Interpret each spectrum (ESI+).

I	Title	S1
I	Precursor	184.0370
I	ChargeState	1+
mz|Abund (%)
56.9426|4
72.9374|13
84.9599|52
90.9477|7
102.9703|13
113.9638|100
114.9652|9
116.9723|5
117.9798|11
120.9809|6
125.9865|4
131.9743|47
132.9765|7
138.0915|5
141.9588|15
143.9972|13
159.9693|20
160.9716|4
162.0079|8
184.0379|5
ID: Reads as inorganic or metal-containing ion. Retention time: 2.3 min.

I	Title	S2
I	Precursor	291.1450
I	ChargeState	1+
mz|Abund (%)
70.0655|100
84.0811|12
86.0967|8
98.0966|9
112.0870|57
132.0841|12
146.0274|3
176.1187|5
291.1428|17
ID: Tentative formulas, best first: C14H19N4O3+ 0.54. Top candidate: [M+H]+ of C14H18N4O3. Under C14H19N4O3+: peaks explained: 176.1187 C10H14N3+, 112.0870 C5H10N3+, 98.0966 C6H12N+, 86.0967 C5H12N+, 84.0811 C5H10N+, 70.0655 C4H8N+. Retention time: 2.3 min.

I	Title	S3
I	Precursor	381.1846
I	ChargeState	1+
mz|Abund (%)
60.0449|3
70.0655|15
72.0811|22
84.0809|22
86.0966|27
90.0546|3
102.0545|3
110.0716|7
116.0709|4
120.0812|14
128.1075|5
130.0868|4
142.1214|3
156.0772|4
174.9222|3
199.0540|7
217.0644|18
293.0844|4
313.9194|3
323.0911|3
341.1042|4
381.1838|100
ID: Tentative composition C18H26N3O6+. What was isolated is the M+1 isotope of that ion. Retention time: 2.3 min.
